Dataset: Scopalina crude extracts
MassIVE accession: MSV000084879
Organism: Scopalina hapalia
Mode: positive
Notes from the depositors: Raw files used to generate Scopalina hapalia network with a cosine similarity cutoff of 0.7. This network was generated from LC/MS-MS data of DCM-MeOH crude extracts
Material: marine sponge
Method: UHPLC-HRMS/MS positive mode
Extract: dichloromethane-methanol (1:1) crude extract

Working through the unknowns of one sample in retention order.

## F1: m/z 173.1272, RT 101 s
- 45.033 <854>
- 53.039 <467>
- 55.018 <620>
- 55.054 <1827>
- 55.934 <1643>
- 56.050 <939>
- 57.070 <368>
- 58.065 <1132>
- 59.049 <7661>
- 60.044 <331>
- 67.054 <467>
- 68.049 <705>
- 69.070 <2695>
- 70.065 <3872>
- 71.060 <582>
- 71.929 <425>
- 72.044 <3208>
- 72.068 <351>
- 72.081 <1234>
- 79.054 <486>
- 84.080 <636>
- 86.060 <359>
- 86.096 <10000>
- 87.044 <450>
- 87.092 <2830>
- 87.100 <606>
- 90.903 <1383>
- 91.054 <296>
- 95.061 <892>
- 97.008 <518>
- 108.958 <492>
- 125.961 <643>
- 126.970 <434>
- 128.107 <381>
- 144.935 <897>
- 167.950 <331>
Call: Likely formula C8H16N2O2 ([M+H]+, ion C8H17N2O2+).
Peak formulas, by exact mass: m/z 45.033 C2H5O+; m/z 53.039 C4H5+; m/z 55.018 C3H3O+; m/z 55.054 C4H7+; m/z 56.050 C3H6N+; m/z 58.065 C3H8N+; m/z 59.049 C3H7O+; m/z 67.054 C5H7+; m/z 68.049 C4H6N+; m/z 69.070 C5H9+; m/z 70.065 C4H8N+; m/z 71.060 C3H7N2+; m/z 72.044 C3H6NO+; m/z 72.081 C4H10N+; m/z 79.054 C6H7+; m/z 84.080 C5H10N+; m/z 86.096 C5H12N+; m/z 87.044 C4H7O2+; m/z 87.092 C4H11N2+; m/z 95.061 C5H7N2+

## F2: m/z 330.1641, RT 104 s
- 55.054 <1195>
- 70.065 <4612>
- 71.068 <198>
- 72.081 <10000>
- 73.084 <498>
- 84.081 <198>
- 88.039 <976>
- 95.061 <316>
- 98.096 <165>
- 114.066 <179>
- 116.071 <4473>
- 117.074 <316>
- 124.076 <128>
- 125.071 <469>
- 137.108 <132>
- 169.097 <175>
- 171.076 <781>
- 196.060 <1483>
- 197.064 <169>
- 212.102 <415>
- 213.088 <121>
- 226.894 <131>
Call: [M+H]+ of C14H23N3O6; probably Val-Asp-Pro, CC(C)C(N)C(=O)NC(CC(=O)O)C(=O)N1CCCC1C(=O)O or a near isomer. Likely class: Carboxylic acids and derivatives.
Peak formulas, by exact mass: m/z 55.054 C4H7+; m/z 70.065 C4H8N+; m/z 72.081 C4H10N+; m/z 88.039 C3H6NO2+; m/z 116.071 C5H10NO2+; m/z 125.071 C6H9N2O+; m/z 171.076 C7H11N2O3+; m/z 196.060 C9H10NO4+; m/z 212.102 C9H14N3O3+
Structure candidates for C14H23N3O6 [M+H]+, most likely first: Val-Asp-Pro, CC(C)C(N)C(=O)NC(CC(=O)O)C(=O)N1CCCC1C(=O)O, p=76%; none of these, p=24%

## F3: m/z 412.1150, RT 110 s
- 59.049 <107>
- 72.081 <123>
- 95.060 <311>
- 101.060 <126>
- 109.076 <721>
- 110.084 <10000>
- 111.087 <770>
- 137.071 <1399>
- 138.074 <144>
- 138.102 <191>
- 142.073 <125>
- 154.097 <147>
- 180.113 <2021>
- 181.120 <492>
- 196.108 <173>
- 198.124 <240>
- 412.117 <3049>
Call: Formula candidates: C17H22N3O7S+, score 0.70. Top candidate: [M+H]+ of C17H21N3O7S. Under C17H22N3O7S+: main product ions: 180.113 C9H14N3O+, 137.071 C7H9N2O+, 109.076 C6H9N2+.

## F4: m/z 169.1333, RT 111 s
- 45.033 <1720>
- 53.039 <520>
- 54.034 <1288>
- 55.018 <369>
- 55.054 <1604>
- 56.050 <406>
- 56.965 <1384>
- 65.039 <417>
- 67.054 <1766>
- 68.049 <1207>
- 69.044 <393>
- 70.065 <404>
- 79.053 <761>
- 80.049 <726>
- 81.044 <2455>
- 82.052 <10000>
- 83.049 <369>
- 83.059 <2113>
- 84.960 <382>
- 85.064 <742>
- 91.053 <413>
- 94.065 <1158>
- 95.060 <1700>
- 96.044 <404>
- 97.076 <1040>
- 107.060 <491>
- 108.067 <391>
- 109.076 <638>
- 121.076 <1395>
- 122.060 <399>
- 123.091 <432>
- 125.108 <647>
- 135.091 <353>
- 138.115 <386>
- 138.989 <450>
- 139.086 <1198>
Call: Small ions: 139.086 C7H11N2O+, 109.076 C6H9N2+, 97.076 C5H9N2+, 95.060 C5H7N2+, 94.065 C6H8N+, 81.044 C4H5N2+, 80.049 C5H6N+, 79.053 C6H7+, 68.049 C4H6N+, 67.054 C5H7+, 55.054 C4H7+, 54.034 C3H4N+, 53.039 C4H5+, 45.033 C2H5O+.

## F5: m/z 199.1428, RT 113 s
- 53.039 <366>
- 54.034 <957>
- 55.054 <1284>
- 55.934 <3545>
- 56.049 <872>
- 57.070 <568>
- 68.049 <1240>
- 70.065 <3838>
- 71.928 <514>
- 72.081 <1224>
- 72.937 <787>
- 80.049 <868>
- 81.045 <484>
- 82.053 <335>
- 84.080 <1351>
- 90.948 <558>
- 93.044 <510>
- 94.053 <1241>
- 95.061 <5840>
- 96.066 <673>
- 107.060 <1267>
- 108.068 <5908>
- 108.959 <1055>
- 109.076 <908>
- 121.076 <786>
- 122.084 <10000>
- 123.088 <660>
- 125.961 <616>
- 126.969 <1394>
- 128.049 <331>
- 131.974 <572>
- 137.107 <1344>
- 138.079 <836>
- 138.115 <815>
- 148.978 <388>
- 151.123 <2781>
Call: Likely formula C10H18N2O2 ([M+H]+, ion C10H19N2O2+).
Peak formulas, by exact mass: m/z 54.034 C3H4N+; m/z 55.054 C4H7+; m/z 56.049 C3H6N+; m/z 57.070 C4H9+; m/z 68.049 C4H6N+; m/z 70.065 C4H8N+; m/z 72.081 C4H10N+; m/z 80.049 C5H6N+; m/z 81.045 C4H5N2+; m/z 84.080 C5H10N+; m/z 93.044 C5H5N2+; m/z 94.053 C5H6N2+•; m/z 95.061 C5H7N2+; m/z 107.060 C6H7N2+; m/z 108.068 C6H8N2+•; m/z 109.076 C6H9N2+; m/z 121.076 C7H9N2+; m/z 122.084 C7H10N2+•; m/z 137.107 C8H13N2+; m/z 151.123 C9H15N2+

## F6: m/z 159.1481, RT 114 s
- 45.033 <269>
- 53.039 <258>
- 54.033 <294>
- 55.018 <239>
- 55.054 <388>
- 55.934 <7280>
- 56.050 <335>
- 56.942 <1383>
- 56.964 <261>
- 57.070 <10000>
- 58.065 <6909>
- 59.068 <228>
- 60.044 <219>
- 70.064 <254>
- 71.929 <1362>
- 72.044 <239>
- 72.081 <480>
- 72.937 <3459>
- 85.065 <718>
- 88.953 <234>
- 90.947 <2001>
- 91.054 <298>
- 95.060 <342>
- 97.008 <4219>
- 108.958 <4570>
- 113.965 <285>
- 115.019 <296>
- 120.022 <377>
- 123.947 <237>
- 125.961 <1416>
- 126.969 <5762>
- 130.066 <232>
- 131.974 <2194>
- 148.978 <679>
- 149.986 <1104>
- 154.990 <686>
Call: Likely formula C8H18N2O ([M+H]+, ion C8H19N2O+). Much of the strong signal is not assigned to this ion.

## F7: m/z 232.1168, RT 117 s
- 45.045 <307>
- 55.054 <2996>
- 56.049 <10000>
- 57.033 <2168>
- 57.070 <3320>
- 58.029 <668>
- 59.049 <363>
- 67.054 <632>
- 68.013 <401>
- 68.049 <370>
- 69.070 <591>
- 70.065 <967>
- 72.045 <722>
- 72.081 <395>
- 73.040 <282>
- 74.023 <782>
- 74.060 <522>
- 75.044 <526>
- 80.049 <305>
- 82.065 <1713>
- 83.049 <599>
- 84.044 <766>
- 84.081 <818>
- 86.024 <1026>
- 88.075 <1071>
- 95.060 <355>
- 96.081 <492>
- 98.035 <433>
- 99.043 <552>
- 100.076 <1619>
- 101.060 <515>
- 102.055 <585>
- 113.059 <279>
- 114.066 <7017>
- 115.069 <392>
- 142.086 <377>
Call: Best ion formula, uncertain: C10H18NO5+.
Peak formulas, by exact mass: m/z 55.054 C4H7+; m/z 56.049 C3H6N+; m/z 57.033 C3H5O+; m/z 57.070 C4H9+; m/z 58.029 C2H4NO+; m/z 67.054 C5H7+; m/z 68.013 C3H2NO+; m/z 69.070 C5H9+; m/z 70.065 C4H8N+; m/z 72.045 C3H6NO+; m/z 74.023 C2H4NO2+; m/z 74.060 C3H8NO+; m/z 75.044 C3H7O2+; m/z 82.065 C5H8N+; m/z 83.049 C5H7O+; m/z 84.044 C4H6NO+; m/z 84.081 C5H10N+; m/z 86.024 C3H4NO2+; m/z 88.075 C4H10NO+; m/z 96.081 C6H10N+; m/z 100.076 C5H10NO+; m/z 101.060 C5H9O2+; m/z 102.055 C4H8NO2+

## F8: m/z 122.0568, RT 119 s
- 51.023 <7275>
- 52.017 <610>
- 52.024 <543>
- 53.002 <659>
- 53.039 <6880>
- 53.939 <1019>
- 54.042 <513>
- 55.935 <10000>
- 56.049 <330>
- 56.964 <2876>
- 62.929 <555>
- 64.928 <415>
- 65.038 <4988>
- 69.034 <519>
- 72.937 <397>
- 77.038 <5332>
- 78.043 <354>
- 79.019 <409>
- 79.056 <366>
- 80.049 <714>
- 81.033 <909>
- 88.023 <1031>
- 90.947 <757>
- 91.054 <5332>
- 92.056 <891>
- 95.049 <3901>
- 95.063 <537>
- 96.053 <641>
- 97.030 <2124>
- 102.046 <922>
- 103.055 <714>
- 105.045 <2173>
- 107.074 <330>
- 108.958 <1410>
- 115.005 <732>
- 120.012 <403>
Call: The ion is C5H9NNaO+. This ion alone may not settle the call. Much of the strong signal is not assigned to this ion.

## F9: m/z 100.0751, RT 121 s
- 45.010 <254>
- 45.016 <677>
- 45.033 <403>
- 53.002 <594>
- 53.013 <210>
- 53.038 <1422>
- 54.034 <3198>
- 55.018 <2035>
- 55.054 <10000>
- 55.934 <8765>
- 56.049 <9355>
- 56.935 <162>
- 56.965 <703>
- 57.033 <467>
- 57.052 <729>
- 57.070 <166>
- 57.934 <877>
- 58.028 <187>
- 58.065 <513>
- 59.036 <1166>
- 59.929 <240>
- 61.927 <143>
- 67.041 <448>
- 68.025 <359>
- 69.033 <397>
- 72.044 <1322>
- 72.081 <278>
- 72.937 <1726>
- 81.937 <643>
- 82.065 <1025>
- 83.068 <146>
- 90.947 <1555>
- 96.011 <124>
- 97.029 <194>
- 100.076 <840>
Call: Likely formula C5H9NO ([M+H]+, ion C5H10NO+).
Peak formulas, by exact mass: m/z 45.033 C2H5O+; m/z 53.002 C3HO+; m/z 53.038 C4H5+; m/z 54.034 C3H4N+; m/z 55.018 C3H3O+; m/z 55.054 C4H7+; m/z 56.049 C3H6N+; m/z 57.033 C3H5O+; m/z 58.065 C3H8N+; m/z 72.044 C3H6NO+; m/z 82.065 C5H8N+; m/z 100.076 precursor

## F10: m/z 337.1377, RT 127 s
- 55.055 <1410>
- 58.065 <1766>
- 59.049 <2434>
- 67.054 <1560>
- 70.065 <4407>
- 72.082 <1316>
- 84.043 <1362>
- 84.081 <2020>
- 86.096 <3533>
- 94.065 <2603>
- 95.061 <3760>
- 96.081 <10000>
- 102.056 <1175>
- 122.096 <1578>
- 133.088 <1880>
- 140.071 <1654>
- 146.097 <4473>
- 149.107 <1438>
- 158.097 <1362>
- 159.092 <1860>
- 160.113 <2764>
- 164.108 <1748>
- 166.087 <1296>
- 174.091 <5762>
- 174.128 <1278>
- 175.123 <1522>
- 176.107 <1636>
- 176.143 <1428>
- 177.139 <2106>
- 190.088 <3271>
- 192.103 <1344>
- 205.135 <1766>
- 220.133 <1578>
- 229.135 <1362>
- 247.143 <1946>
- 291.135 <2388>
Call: Small ions: 174.128 C12H16N+, 159.092 C10H11N2+, 149.107 C9H13N2+, 140.071 C7H10NO2+, 122.096 C8H12N+, 96.081 C6H10N+, 95.061 C5H7N2+, 94.065 C6H8N+, 86.096 C5H12N+, 84.081 C5H10N+, 70.065 C4H8N+, 67.054 C5H7+, 59.049 C3H7O+, 58.065 C3H8N+, 55.055 C4H7+. Possible markers: 159.092 (tryptophan immonium), 86.096 (leucine or isoleucine immonium), 84.081 (lysine or pipecolate immonium).

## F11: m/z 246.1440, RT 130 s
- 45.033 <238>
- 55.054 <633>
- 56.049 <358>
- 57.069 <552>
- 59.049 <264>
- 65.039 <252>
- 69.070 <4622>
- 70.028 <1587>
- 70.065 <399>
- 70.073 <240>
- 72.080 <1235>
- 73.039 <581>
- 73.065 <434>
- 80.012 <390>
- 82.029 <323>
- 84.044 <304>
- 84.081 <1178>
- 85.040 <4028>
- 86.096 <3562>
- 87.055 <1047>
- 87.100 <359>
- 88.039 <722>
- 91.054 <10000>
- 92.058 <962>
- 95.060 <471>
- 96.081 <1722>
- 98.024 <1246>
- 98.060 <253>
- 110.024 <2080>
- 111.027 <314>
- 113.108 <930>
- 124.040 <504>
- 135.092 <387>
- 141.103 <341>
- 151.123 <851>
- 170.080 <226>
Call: Small ions: 113.108 C6H13N2+, 96.081 C6H10N+, 88.039 C3H6NO2+, 87.055 C3H7N2O+, 86.096 C5H12N+, 85.040 C3H5N2O+, 84.081 C5H10N+, 73.039 C2H5N2O+, 72.080 C4H10N+, 70.028 C3H4NO+, 69.070 C5H9+, 57.069 C4H9+, 55.054 C4H7+. Possible markers: 86.096 (leucine or isoleucine immonium).

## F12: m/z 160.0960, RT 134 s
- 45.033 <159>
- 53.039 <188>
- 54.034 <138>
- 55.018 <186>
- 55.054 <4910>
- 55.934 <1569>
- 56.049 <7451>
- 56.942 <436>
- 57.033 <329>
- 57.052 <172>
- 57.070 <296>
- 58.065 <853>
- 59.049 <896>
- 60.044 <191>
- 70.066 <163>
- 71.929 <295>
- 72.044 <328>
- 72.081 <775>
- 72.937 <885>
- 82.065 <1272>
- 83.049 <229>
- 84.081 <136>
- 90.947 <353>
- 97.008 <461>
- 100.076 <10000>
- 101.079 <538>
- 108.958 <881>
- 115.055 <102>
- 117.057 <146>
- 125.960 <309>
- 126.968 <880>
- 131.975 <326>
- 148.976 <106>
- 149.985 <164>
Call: [M+H]+ of C7H13NO3; probably C2:0 N-Acyl 5-aminovaleric acid, CC(=O)NCCCCC(=O)O or a near isomer.
Peak formulas, by exact mass: m/z 55.054 C4H7+; m/z 56.049 C3H6N+; m/z 58.065 C3H8N+; m/z 59.049 C3H7O+; m/z 72.081 C4H10N+; m/z 82.065 C5H8N+; m/z 100.076 C5H10NO+
Structure candidates for C7H13NO3 [M+H]+, most likely first: C2:0 N-Acyl 5-aminovaleric acid, CC(=O)NCCCCC(=O)O, p=46%; none of these, p=54%

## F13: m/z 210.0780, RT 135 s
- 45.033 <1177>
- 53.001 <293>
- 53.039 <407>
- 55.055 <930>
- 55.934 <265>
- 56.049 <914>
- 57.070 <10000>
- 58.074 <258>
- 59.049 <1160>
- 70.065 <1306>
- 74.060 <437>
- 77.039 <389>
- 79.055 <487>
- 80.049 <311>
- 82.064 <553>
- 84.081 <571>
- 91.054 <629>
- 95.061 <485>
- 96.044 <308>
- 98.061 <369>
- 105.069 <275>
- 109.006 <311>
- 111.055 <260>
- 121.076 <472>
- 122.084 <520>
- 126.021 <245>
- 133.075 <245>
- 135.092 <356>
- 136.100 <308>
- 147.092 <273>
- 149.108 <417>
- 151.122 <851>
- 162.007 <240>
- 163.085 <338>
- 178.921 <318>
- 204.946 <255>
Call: Best ion formula, uncertain: C7H16NO4S+. This spectrum alone may not be enough to confirm it.
Peak formulas, by exact mass: m/z 45.033 C2H5O+; m/z 53.039 C4H5+; m/z 55.055 C4H7+; m/z 56.049 C3H6N+; m/z 57.070 C4H9+; m/z 59.049 C3H7O+; m/z 70.065 C4H8N+; m/z 74.060 C3H8NO+; m/z 79.055 C6H7+; m/z 82.064 C5H8N+; m/z 84.081 C5H10N+; m/z 91.054 C7H7+

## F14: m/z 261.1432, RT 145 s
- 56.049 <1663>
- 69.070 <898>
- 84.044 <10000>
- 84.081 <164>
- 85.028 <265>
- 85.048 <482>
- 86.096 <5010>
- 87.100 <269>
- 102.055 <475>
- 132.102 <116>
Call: Likely formula C11H20N2O5 ([M+H]+, ion C11H21N2O5+). A better scan would help confirm this.
Peak formulas, by exact mass: m/z 56.049 C3H6N+; m/z 69.070 C5H9+; m/z 84.044 C4H6NO+; m/z 86.096 C5H12N+; m/z 102.055 C4H8NO2+
Structure candidates for C11H20N2O5 [M+H]+, most likely first: gamma-Glu-Ile, CCC(C)C(NC(=O)CCC(N)C(=O)O)C(=O)O, p=11%; Glu-Leu, CC(C)CC(NC(=O)C(N)CCC(=O)O)C(=O)O, p=5%; 2-[[(4S)-4-amino-4-carboxybutanoyl]amino]hexanoic acid, CCCCC(NC(=O)CCC(N)C(=O)O)C(=O)O, p=4%; none of these, p=80%

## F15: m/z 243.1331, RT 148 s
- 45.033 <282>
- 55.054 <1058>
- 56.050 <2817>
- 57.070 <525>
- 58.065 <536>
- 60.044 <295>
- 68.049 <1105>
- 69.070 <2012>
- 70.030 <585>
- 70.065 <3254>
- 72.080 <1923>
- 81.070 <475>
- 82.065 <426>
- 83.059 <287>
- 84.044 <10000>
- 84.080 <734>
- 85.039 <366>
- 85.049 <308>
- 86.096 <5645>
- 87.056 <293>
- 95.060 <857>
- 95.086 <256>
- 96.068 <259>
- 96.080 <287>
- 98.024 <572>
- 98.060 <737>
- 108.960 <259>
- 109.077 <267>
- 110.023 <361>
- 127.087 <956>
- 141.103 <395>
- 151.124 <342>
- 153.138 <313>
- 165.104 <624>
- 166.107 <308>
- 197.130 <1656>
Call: Likely formula C11H18N2O4 ([M+H]+, ion C11H19N2O4+). A better scan would help confirm this.
Peak formulas, by exact mass: m/z 55.054 C4H7+; m/z 56.050 C3H6N+; m/z 57.070 C4H9+; m/z 58.065 C3H8N+; m/z 68.049 C4H6N+; m/z 69.070 C5H9+; m/z 70.030 C3H4NO+; m/z 70.065 C4H8N+; m/z 72.080 C4H10N+; m/z 81.070 C6H9+; m/z 82.065 C5H8N+; m/z 84.044 C4H6NO+; m/z 84.080 C5H10N+; m/z 86.096 C5H12N+; m/z 95.060 C5H7N2+; m/z 98.024 C4H4NO2+; m/z 98.060 C5H8NO+; m/z 127.087 C6H11N2O+

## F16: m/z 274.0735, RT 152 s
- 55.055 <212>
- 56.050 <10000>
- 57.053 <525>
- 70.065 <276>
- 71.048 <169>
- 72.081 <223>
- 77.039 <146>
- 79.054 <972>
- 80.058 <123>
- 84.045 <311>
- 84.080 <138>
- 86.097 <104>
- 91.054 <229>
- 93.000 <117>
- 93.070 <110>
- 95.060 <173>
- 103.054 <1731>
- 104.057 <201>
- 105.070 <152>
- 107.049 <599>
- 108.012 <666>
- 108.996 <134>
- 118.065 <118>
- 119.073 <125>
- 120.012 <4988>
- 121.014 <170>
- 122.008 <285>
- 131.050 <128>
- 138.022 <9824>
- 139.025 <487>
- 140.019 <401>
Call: Small ions: 107.049 C7H7O+, 103.054 C8H7+, 79.054 C6H7+, 56.050 C3H6N+.
